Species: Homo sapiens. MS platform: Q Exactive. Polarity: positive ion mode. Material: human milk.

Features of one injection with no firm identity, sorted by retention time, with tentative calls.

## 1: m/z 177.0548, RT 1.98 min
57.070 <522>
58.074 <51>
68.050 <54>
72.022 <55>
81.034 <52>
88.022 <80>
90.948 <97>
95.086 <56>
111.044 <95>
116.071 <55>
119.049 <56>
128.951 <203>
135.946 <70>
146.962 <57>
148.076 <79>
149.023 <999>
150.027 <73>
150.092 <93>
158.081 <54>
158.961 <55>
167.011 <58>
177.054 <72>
[M+H-H2O]+ of C10H10O4; best candidate, uncertain: Monoethyl phthalate, CCOC(=O)c1ccccc1C(=O)O.
Possible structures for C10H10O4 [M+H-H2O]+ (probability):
  Monoethyl phthalate, CCOC(=O)c1ccccc1C(=O)O: 0.57
  other: 0.43
Peak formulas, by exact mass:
  m/z 81.034 C5H5O+
  m/z 111.044 C6H7O2+
  m/z 119.049 C8H7O+
  m/z 149.023 C8H5O3+
  m/z 177.054 precursor

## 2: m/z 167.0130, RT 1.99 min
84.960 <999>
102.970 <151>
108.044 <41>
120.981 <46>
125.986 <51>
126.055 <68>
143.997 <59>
Likely calcium adduct ion: CaC5H7N2O2+.

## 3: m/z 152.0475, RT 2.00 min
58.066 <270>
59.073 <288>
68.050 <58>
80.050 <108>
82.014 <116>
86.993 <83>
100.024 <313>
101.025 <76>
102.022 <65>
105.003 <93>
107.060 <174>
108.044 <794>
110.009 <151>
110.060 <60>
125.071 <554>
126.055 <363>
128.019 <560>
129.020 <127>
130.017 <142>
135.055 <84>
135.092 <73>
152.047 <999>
Best ion formula, uncertain: C6H11KNO+. This ion alone may not settle the call. Some main peaks are unassigned, so the spectrum may be mixed.

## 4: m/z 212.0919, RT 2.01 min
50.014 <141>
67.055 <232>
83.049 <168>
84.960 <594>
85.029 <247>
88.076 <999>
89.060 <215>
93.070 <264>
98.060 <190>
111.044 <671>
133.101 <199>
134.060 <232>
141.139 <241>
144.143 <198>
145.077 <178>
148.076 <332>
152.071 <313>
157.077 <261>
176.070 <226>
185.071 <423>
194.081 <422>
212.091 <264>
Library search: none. Formula: undetermined. Precursor loses H2O to 194.081, 2 H2O to 176.070, C2H4O2 to 152.071, CH2O2 + H2O to 148.076. By mass alone: 157.077 C10H9N2+, 152.071 C8H10NO2+, 133.101 C10H13+, 111.044 C6H7O2+, 98.060 C5H8NO+, 93.070 C7H9+, 89.060 C4H9O2+, 88.076 C4H10NO+, 85.029 C4H5O2+, 83.049 C5H7O+, 67.055 C5H7+. Possible markers: 89.060 (polyethylene glycol unit).

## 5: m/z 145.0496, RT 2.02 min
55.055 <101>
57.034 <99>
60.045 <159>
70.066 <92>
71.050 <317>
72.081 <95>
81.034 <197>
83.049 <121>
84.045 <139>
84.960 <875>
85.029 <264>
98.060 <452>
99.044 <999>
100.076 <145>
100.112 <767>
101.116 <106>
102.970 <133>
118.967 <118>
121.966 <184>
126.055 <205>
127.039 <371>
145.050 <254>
The ion is C6H9O4+.

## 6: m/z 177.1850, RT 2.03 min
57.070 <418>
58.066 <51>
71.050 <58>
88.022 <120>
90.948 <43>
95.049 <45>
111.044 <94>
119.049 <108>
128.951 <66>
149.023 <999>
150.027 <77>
Best ion formula, uncertain: C10H25O2+. This scan alone may not settle the call. Some main peaks are unassigned, so the spectrum may be mixed.

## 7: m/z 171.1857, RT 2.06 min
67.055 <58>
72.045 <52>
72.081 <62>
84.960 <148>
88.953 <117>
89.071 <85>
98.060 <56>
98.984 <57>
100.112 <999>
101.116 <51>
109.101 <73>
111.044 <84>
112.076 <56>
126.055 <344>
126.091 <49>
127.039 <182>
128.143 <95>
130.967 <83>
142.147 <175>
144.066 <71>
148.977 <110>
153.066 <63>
C10H23N2+; most likely C10H22N2 as [M+H]+. No structure assigned.
Peak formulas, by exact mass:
  m/z 67.055 C5H7+
  m/z 72.081 C4H10N+
  m/z 100.112 C6H14N+
  m/z 128.143 C8H18N+

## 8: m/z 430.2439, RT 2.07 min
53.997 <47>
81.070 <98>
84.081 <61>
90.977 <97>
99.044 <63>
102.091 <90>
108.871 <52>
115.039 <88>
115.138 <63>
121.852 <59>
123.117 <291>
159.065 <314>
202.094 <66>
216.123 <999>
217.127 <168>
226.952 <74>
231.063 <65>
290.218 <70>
[M+H]+ of C21H35NO8, probably COC(=O)CCC(=O)OCCN1C(C)(C)CC(OC(=O)CCC(=O)OC)CC1(C)C. Likely class: Carboxylic acids and derivatives.
Possible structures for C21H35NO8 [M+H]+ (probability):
  COC(=O)CCC(=O)OCCN1C(C)(C)CC(OC(=O)CCC(=O)OC)CC1(C)C: 0.76
  other: 0.24
Peak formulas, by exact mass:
  m/z 53.997 C2NO+
  m/z 81.070 C6H9+
  m/z 84.081 C5H10N+ tetrahydropyridinium (piperidine type)
  m/z 99.044 C5H7O2+
  m/z 102.091 C5H12NO+
  m/z 115.039 C5H7O3+ (piece *C(=O)CCC(=O)OC)
  m/z 123.117 C9H15+
  m/z 159.065 C7H11O4+ (piece *CCOC(=O)CCC(=O)OC)
  m/z 216.123 C10H18NO4+
